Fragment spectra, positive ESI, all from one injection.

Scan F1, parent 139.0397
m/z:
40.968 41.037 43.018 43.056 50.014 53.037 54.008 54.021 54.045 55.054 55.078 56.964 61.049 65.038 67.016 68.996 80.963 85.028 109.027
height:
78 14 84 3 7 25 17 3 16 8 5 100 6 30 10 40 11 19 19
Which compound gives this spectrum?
Ion formula C7H7O3+; adduct and structure open. Much of the strong signal is not assigned to this ion. Elutes at 1.8 min.

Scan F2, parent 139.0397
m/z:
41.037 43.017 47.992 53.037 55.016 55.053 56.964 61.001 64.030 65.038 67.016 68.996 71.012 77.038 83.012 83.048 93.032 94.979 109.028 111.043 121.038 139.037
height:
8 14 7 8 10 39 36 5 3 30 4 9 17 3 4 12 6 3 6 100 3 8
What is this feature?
C7H7O3+; most likely C7H6O3 as [M+H]+. No structure assigned. Confidence 0.73. Elutes at 1.8 min.
Candidates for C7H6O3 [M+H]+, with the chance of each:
6-methyl-4-oxopyran-2-carbaldehyde, Cc1cc(=O)cc(C=O)o1 (0.15)
3-methyl-4-oxopyran-2-carbaldehyde, Cc1c(C=O)occc1=O (0.11)
5-methyl-4-oxopyran-2-carbaldehyde, Cc1coc(C=O)cc1=O (0.08)
something else (0.66)
Annotated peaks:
43.017: C2H3O+
53.037: C4H5+
55.053: C4H7+
65.038: C5H5+
68.996: C3HO2+
71.012: C3H3O2+
83.048: C5H7O+
93.032: C6H5O+
109.028: C6H5O2+
111.043: C6H7O2+
139.037: precursor

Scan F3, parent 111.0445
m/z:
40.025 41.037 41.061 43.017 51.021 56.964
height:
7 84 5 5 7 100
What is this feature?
C6H7O2+; most likely C6H6O2 as [M+H]+. No structure assigned. Much of the strong signal is not assigned to this ion. Elutes at 1.6 min.

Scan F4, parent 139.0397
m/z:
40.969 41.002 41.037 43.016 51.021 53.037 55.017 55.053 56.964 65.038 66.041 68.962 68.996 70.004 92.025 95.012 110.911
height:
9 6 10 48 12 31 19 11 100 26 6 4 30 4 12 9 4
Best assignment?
Ion formula C7H7O3+; adduct and structure open. Confidence 0.97. Elutes at 1.7 min.
Candidates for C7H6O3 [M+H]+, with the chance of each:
6-methyl-4-oxopyran-2-carbaldehyde, Cc1cc(=O)cc(C=O)o1 (0.12)
Cc1occc(=O)c1C=O (in silico) (0.08)
3-methyl-4-oxopyran-2-carbaldehyde, Cc1c(C=O)occc1=O (0.06)
something else (0.74)
Annotated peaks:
41.002: C2HO+
41.037: C3H5+
43.016: C2H3O+
53.037: C4H5+
55.017: C3H3O+
55.053: C4H7+
65.038: C5H5+
68.996: C3HO2+
92.025: C6H4O+•
95.012: C5H3O2+

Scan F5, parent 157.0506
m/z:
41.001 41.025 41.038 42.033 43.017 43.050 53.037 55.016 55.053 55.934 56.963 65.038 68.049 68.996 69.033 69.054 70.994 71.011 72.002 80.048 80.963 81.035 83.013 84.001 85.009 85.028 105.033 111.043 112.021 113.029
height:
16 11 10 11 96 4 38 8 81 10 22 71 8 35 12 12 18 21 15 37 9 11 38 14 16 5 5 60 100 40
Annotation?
C7H9O4+; most likely C7H8O4 as [M+H]+. No structure assigned. A better scan would help confirm this. Confidence 0.73. Elutes at 1.6 min.
Annotated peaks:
41.001: C2HO+
41.038: C3H5+
43.017: C2H3O+
53.037: C4H5+
65.038: C5H5+
68.996: C3HO2+
69.033: C4H5O+
71.011: C3H3O2+
83.013: C4H3O2+
85.028: C4H5O2+
111.043: C6H7O2+

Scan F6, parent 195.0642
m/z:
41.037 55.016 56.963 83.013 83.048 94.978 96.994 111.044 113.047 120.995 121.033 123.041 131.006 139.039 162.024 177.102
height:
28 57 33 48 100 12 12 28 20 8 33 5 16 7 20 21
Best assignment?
Tentative composition C8H12NaO4+. A better scan would help confirm this. Elutes at 1.6 min.

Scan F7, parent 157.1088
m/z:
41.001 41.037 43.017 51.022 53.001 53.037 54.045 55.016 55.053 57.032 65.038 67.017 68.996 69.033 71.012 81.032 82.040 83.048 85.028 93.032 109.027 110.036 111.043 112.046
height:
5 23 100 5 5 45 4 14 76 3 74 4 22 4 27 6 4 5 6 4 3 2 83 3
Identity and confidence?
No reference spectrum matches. Formula candidates: C6H13N4O+ 0.60. If right, neutral C6H12N4O, [M+H]+. If C6H13N4O+: peaks explained: 55.053 C4H7+, 53.037 C4H5+, 53.001 C3HO+, 51.022 C4H3+, 43.017 C2H3O+, 41.001 C2HO+. Elutes at 1.7 min.

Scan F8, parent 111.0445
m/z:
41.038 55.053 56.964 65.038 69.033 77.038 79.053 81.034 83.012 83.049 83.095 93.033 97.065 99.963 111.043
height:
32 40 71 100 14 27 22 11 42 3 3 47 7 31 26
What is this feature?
C6H7O2+; most likely C6H6O2 as [M+H]+. No structure assigned. Confidence 0.76. Elutes at 1.6 min.
Annotated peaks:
41.038: C3H5+
55.053: C4H7+
65.038: C5H5+
69.033: C4H5O+
81.034: C5H5O+
83.012: C4H3O2+
93.033: C6H5O+
111.043: precursor

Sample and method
Source: Aspergillus parvulus
MS platform: 6545 Q-TOF LC/MS
This injection: setting: agar plate screening; strain: IBT 22039; medium: potato dextrose agar
Project: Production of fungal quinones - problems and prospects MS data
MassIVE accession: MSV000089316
